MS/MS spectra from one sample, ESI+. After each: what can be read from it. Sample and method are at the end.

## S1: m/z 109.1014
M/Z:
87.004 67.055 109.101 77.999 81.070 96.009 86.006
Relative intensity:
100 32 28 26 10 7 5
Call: Ion formula C8H13+; adduct and structure open. A better scan would help confirm this. Some main peaks are unassigned, so the spectrum may be mixed. Retention 2.8 min.

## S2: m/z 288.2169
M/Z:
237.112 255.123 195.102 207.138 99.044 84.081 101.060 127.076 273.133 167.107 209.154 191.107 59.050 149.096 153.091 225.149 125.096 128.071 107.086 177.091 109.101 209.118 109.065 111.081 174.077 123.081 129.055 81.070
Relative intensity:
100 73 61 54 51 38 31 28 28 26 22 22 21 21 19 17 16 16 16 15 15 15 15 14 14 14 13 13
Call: Tentative composition C15H30NO4+. A better scan would help confirm this. Retention 2.6 min.
Peak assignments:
  m/z 225.149 C13H21O3+
  m/z 209.154 C13H21O2+
  m/z 207.138 C13H19O2+
  m/z 174.077 C7H12NO4+
  m/z 153.091 C9H13O2+
  m/z 149.096 C10H13O+
  m/z 129.055 C6H9O3+
  m/z 127.076 C7H11O2+
  m/z 125.096 C8H13O+
  m/z 123.081 C8H11O+
  m/z 111.081 C7H11O+
  m/z 109.101 C8H13+
  m/z 109.065 C7H9O+
  m/z 107.086 C8H11+
  m/z 101.060 C5H9O2+
  m/z 99.044 C5H7O2+
  m/z 81.070 C6H9+
  m/z 59.050 C3H7O+

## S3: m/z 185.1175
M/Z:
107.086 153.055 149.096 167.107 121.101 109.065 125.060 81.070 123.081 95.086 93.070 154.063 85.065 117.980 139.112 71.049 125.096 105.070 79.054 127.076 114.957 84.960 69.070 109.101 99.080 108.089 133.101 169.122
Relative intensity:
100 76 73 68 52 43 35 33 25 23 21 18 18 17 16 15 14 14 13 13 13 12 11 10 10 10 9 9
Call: Ion C10H17O3+, likely [M+H]+ of C10H16O3; structure open. Retention 2.7 min.
Peak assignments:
  m/z 167.107 C10H15O2+
  m/z 149.096 C10H13O+
  m/z 139.112 C9H15O+
  m/z 127.076 C7H11O2+
  m/z 125.096 C8H13O+
  m/z 125.060 C7H9O2+
  m/z 123.081 C8H11O+
  m/z 121.101 C9H13+
  m/z 109.101 C8H13+
  m/z 109.065 C7H9O+
  m/z 107.086 C8H11+
  m/z 105.070 C8H9+
  m/z 99.080 C6H11O+
  m/z 95.086 C7H11+
  m/z 93.070 C7H9+
  m/z 85.065 C5H9O+
  m/z 81.070 C6H9+
  m/z 79.054 C6H7+
  m/z 71.049 C4H7O+
  m/z 69.070 C5H9+

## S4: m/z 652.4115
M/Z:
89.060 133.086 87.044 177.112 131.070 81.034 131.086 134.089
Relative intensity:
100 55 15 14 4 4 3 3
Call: [M+NH4]+ of C28H58O15, probably HO-PEG14-OH, OCCOCCOCCOCCOCCOCCOCCOCCOCCOCCOCCOCCOCCOCCO. Class: Organooxygen compounds. Retention 2.8 min.
Peak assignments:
  m/z 177.112 C8H17O4+ (*CCOCCOCCOCCO)
  m/z 133.086 C6H13O3+ (*CCOCCOCCO)
  m/z 89.060 C4H9O2+ (*CCOCCO)
  m/z 87.044 C4H7O2+
Chance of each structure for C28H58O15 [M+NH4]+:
  HO-PEG14-OH, OCCOCCOCCOCCOCCOCCOCCOCCOCCOCCOCCOCCOCCOCCO: 0.83
  other: 0.17

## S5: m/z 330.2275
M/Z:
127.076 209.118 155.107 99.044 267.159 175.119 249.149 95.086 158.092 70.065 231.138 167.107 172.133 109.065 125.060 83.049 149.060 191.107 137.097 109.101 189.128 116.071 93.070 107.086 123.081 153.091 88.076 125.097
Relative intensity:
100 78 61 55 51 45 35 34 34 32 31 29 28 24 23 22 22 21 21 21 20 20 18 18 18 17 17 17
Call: Tentative composition C17H32NO5+. Retention 2.8 min.
Peak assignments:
  m/z 267.159 C15H23O4+
  m/z 249.149 C15H21O3+
  m/z 231.138 C15H19O2+
  m/z 172.133 C9H18NO2+
  m/z 167.107 C10H15O2+
  m/z 155.107 C9H15O2+
  m/z 153.091 C9H13O2+
  m/z 149.060 C9H9O2+
  m/z 137.097 C9H13O+
  m/z 127.076 C7H11O2+
  m/z 125.097 C8H13O+
  m/z 125.060 C7H9O2+
  m/z 123.081 C8H11O+
  m/z 109.101 C8H13+
  m/z 109.065 C7H9O+
  m/z 107.086 C8H11+
  m/z 99.044 C5H7O2+
  m/z 95.086 C7H11+
  m/z 93.070 C7H9+
  m/z 83.049 C5H7O+

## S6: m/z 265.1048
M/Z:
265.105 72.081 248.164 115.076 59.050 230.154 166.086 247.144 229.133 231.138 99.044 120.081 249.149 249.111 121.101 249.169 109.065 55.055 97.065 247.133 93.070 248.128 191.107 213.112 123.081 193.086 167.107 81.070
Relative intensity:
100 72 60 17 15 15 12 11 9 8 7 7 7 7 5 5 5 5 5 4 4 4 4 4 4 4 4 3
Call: Ion formula C12H18NaO5+; adduct and structure open. This ion alone may not settle the call. Retention 2.7 min.

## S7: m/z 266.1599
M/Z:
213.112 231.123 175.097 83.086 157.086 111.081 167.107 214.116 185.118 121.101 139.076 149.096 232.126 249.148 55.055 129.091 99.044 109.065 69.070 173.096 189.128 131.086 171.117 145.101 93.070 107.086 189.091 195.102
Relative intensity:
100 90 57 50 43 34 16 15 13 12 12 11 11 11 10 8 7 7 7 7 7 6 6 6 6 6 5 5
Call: A weak lead: MG 8:1;O2, C11H20O6, [M+NH4]+. Retention 2.6 min.
Peak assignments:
  m/z 231.123 C11H19O5+
  m/z 213.112 C11H17O4+
  m/z 195.102 C11H15O3+
  m/z 185.118 C10H17O3+
  m/z 175.097 C8H15O4+
  m/z 167.107 C10H15O2+
  m/z 157.086 C8H13O3+
  m/z 149.096 C10H13O+
  m/z 139.076 C8H11O2+
  m/z 131.086 C10H11+
  m/z 129.091 C7H13O2+
  m/z 121.101 C9H13+
  m/z 111.081 C7H11O+
  m/z 109.065 C7H9O+
  m/z 107.086 C8H11+
  m/z 99.044 C5H7O2+
  m/z 93.070 C7H9+
  m/z 83.086 C6H11+
  m/z 69.070 C5H9+
  m/z 55.055 C4H7+

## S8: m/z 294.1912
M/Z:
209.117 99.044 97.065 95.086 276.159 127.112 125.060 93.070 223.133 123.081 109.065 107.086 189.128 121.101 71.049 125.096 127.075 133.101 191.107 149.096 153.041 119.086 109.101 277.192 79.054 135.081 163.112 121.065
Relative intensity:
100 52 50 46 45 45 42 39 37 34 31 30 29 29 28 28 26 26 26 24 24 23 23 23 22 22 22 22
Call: Ion C13H28NO6+, likely [M+NH4]+ of C13H24O6; structure open. Retention 2.6 min.
Peak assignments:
  m/z 223.133 C13H19O3+
  m/z 209.117 C12H17O3+
  m/z 191.107 C12H15O2+
  m/z 163.112 C11H15O+
  m/z 149.096 C10H13O+
  m/z 135.081 C9H11O+
  m/z 133.101 C10H13+
  m/z 127.112 C8H15O+
  m/z 127.075 C7H11O2+
  m/z 125.096 C8H13O+
  m/z 125.060 C7H9O2+
  m/z 123.081 C8H11O+
  m/z 121.101 C9H13+
  m/z 121.065 C8H9O+
  m/z 119.086 C9H11+
  m/z 109.101 C8H13+
  m/z 109.065 C7H9O+
  m/z 107.086 C8H11+
  m/z 99.044 C5H7O2+
  m/z 97.065 C6H9O+
  m/z 95.086 C7H11+
  m/z 93.070 C7H9+
  m/z 79.054 C6H7+
  m/z 71.049 C4H7O+

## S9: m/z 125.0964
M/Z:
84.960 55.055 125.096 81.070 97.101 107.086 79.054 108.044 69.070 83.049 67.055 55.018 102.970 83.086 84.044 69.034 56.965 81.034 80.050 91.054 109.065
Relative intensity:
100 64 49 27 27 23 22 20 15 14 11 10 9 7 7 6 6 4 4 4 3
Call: Tentative composition C8H13O+. May be an in-source fragment. Retention 2.7 min.
Peak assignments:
  m/z 125.096 precursor
  m/z 107.086 C8H11+
  m/z 97.101 C7H13+
  m/z 83.086 C6H11+
  m/z 83.049 C5H7O+
  m/z 81.070 C6H9+
  m/z 81.034 C5H5O+
  m/z 79.054 C6H7+
  m/z 69.070 C5H9+
  m/z 69.034 C4H5O+
  m/z 67.055 C5H7+
  m/z 55.055 C4H7+
  m/z 55.018 C3H3O+

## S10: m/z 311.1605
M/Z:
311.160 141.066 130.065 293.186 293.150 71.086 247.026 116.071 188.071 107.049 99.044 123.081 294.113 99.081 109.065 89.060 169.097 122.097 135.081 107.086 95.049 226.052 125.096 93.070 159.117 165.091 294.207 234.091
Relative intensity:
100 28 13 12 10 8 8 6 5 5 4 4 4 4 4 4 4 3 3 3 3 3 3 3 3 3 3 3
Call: Precursor loses H2O to 293.150. Small ions: 169.097 C8H13N2O2+, 165.091 C10H13O2+, 159.117 C12H15+, 141.066 C6H9N2O2+, 135.081 C9H11O+, 130.065 C9H8N+, 125.096 C8H13O+, 123.081 C8H11O+, 122.097 C8H12N+, 116.071 C5H10NO2+, 109.065 C7H9O+, 107.086 C8H11+, 107.049 C7H7O+, 99.081 C6H11O+, 99.044 C5H7O2+, 95.049 C6H7O+, 93.070 C7H9+, 89.060 C4H9O2+, 71.086 C5H11+. Often a marker: 130.065 (indole methylene); isomers are possible. Retention 2.7 min.

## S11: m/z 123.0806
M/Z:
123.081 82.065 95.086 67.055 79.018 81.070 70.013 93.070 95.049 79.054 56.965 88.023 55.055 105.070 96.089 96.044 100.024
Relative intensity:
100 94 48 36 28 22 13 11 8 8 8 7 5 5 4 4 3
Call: Ion C8H11O+, likely [M+H]+ of C8H10O; structure open. Retention 2.8 min.
Peak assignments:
  m/z 123.081 precursor
  m/z 105.070 C8H9+
  m/z 95.086 C7H11+
  m/z 95.049 C6H7O+
  m/z 93.070 C7H9+
  m/z 81.070 C6H9+
  m/z 79.054 C6H7+
  m/z 79.018 C5H3O+
  m/z 67.055 C5H7+
  m/z 55.055 C4H7+

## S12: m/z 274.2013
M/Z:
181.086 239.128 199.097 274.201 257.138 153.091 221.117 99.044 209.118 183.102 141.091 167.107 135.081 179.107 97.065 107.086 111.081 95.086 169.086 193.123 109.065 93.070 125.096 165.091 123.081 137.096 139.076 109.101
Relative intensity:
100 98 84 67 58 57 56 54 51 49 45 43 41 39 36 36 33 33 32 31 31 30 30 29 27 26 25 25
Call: Ion C14H28NO4+, likely [M+NH4]+ of C14H24O4; structure open. Retention 2.8 min.
Peak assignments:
  m/z 274.201 precursor
  m/z 193.123 C12H17O2+
  m/z 179.107 C11H15O2+
  m/z 141.091 C8H13O2+
  m/z 139.076 C8H11O2+
  m/z 137.096 C9H13O+
  m/z 135.081 C9H11O+
  m/z 125.096 C8H13O+
  m/z 123.081 C8H11O+
  m/z 111.081 C7H11O+
  m/z 109.101 C8H13+
  m/z 109.065 C7H9O+
  m/z 107.086 C8H11+
  m/z 99.044 C5H7O2+
  m/z 97.065 C6H9O+
  m/z 95.086 C7H11+
  m/z 93.070 C7H9+

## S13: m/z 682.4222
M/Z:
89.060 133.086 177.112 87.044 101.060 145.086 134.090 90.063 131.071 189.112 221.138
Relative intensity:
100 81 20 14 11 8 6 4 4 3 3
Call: Ion C29H64NO16+, likely [M+NH4]+ of C29H60O16; structure open. Retention 2.7 min.
Peak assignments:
  m/z 177.112 C8H17O4+
  m/z 145.086 C7H13O3+
  m/z 133.086 C6H13O3+
  m/z 101.060 C5H9O2+
  m/z 89.060 C4H9O2+
  m/z 87.044 C4H7O2+
Chance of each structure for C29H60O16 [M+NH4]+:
  OCCOCCOCCOCCOCCOCCOCCOCC(O)COCCOCCOCCOCCOCCOCCO (in silico): 0.09
  COC(O)COCCOCCOCCOCCOCCOCCOCCOCCOCCOCCOCCOCCOCCO: 0.05
  OCCOCCOCCOCCOCCOCCOCC(O)CC(O)COCCOCCOCCOCCOCCOCCO (in silico): 0.03
  other: 0.83

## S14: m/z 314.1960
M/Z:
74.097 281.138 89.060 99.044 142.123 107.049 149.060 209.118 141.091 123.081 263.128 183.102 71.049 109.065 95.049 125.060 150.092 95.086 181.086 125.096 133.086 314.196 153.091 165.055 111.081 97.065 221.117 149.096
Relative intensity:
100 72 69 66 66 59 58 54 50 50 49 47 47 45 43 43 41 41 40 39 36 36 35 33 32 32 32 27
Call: Tentative composition C16H28NO5+. Retention 2.8 min.
Peak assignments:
  m/z 314.196 precursor
  m/z 221.117 C13H17O3+
  m/z 209.118 C12H17O3+
  m/z 183.102 C10H15O3+
  m/z 181.086 C10H13O3+
  m/z 165.055 C9H9O3+
  m/z 153.091 C9H13O2+
  m/z 150.092 C9H12NO+
  m/z 149.096 C10H13O+
  m/z 149.060 C9H9O2+
  m/z 141.091 C8H13O2+
  m/z 133.086 C6H13O3+
  m/z 125.096 C8H13O+
  m/z 125.060 C7H9O2+
  m/z 123.081 C8H11O+
  m/z 111.081 C7H11O+
  m/z 109.065 C7H9O+
  m/z 107.049 C7H7O+
  m/z 99.044 C5H7O2+
  m/z 97.065 C6H9O+
  m/z 95.086 C7H11+
  m/z 95.049 C6H7O+
  m/z 89.060 C4H9O2+
  m/z 71.049 C4H7O+

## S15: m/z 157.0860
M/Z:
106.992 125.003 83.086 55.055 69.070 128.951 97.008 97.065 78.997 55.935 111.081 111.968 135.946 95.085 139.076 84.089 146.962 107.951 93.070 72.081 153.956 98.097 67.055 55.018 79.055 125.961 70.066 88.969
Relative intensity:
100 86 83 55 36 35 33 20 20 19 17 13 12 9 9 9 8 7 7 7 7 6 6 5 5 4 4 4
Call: Ion C8H13O3+, likely [M+H]+ of C8H12O3; structure open. Some main peaks are unassigned, so the spectrum may be mixed. Retention 2.7 min.

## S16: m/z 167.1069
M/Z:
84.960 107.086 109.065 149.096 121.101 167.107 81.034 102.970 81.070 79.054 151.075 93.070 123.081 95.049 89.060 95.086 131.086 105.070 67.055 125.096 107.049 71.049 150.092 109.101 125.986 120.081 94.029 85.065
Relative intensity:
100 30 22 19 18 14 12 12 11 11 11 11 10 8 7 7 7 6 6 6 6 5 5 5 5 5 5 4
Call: Ion C10H15O2+, likely [M+H]+ of C10H14O2; structure open. Retention 2.7 min.
Peak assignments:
  m/z 167.107 precursor
  m/z 151.075 C9H11O2+
  m/z 149.096 C10H13O+
  m/z 131.086 C10H11+
  m/z 125.096 C8H13O+
  m/z 123.081 C8H11O+
  m/z 121.101 C9H13+
  m/z 109.101 C8H13+
  m/z 109.065 C7H9O+
  m/z 107.086 C8H11+
  m/z 107.049 C7H7O+
  m/z 105.070 C8H9+
  m/z 95.086 C7H11+
  m/z 95.049 C6H7O+
  m/z 93.070 C7H9+
  m/z 85.065 C5H9O+
  m/z 81.070 C6H9+
  m/z 81.034 C5H5O+
  m/z 79.054 C6H7+
  m/z 71.049 C4H7O+
  m/z 67.055 C5H7+

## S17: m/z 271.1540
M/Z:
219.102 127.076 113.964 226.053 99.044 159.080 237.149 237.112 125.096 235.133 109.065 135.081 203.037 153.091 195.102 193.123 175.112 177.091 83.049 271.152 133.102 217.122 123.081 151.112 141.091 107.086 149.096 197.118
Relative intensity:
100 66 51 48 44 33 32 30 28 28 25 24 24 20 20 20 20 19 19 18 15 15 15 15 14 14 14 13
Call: Ion C14H23O5+, likely [M+H]+ of C14H22O5; structure open. Retention 2.6 min.
Peak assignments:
  m/z 271.152 precursor
  m/z 237.112 C13H17O4+
  m/z 235.133 C14H19O3+
  m/z 219.102 C13H15O3+
  m/z 217.122 C14H17O2+
  m/z 197.118 C11H17O3+
  m/z 195.102 C11H15O3+
  m/z 193.123 C12H17O2+
  m/z 177.091 C11H13O2+
  m/z 175.112 C12H15O+
  m/z 159.080 C11H11O+
  m/z 153.091 C9H13O2+
  m/z 151.112 C10H15O+
  m/z 149.096 C10H13O+
  m/z 141.091 C8H13O2+
  m/z 135.081 C9H11O+
  m/z 133.102 C10H13+
  m/z 127.076 C7H11O2+
  m/z 125.096 C8H13O+
  m/z 123.081 C8H11O+
  m/z 109.065 C7H9O+
  m/z 107.086 C8H11+
  m/z 99.044 C5H7O2+
  m/z 83.049 C5H7O+

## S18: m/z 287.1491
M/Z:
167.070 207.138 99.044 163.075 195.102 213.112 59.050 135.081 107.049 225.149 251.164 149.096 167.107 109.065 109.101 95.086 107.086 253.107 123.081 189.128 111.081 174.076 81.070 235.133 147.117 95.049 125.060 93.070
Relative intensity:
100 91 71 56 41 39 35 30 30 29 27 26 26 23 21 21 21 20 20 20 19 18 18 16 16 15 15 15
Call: Ion C14H23O6+, likely [M+H]+ of C14H22O6; structure open. Retention 2.6 min.
Peak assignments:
  m/z 253.107 C13H17O5+
  m/z 225.149 C13H21O3+
  m/z 213.112 C11H17O4+
  m/z 207.138 C13H19O2+
  m/z 195.102 C11H15O3+
  m/z 189.128 C13H17O+
  m/z 167.107 C10H15O2+
  m/z 167.070 C9H11O3+
  m/z 149.096 C10H13O+
  m/z 147.117 C11H15+
  m/z 135.081 C9H11O+
  m/z 125.060 C7H9O2+
  m/z 123.081 C8H11O+
  m/z 111.081 C7H11O+
  m/z 109.101 C8H13+
  m/z 109.065 C7H9O+
  m/z 107.086 C8H11+
  m/z 107.049 C7H7O+
  m/z 99.044 C5H7O2+
  m/z 95.086 C7H11+
  m/z 95.049 C6H7O+
  m/z 93.070 C7H9+
  m/z 81.070 C6H9+
  m/z 59.050 C3H7O+

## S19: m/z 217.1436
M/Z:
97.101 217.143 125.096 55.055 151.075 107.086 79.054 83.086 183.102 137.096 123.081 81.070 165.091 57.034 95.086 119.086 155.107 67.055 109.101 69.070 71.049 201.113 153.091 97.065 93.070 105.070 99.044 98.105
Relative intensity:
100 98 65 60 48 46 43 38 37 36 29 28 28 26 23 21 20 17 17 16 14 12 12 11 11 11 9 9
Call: A weak lead: MG 8:1, C11H20O4, [M+H]+. Retention 2.6 min.
Peak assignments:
  m/z 217.143 precursor
  m/z 201.113 C10H17O4+
  m/z 183.102 C10H15O3+
  m/z 165.091 C10H13O2+
  m/z 155.107 C9H15O2+
  m/z 153.091 C9H13O2+
  m/z 151.075 C9H11O2+
  m/z 137.096 C9H13O+
  m/z 125.096 C8H13O+
  m/z 123.081 C8H11O+
  m/z 119.086 C9H11+
  m/z 109.101 C8H13+
  m/z 107.086 C8H11+
  m/z 105.070 C8H9+
  m/z 99.044 C5H7O2+
  m/z 97.101 C7H13+
  m/z 97.065 C6H9O+
  m/z 95.086 C7H11+
  m/z 93.070 C7H9+
  m/z 83.086 C6H11+
  m/z 81.070 C6H9+
  m/z 79.054 C6H7+
  m/z 71.049 C4H7O+
  m/z 69.070 C5H9+
  m/z 67.055 C5H7+
  m/z 57.034 C3H5O+
  m/z 55.055 C4H7+

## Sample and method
Species: Homo sapiens
Mass spectrometer: Q Exactive
Study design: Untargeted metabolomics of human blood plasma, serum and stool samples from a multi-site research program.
Title: U19 BEAM-Wake Forest Metabolomic Samples
Tags: Serum, Plasma, Fecal
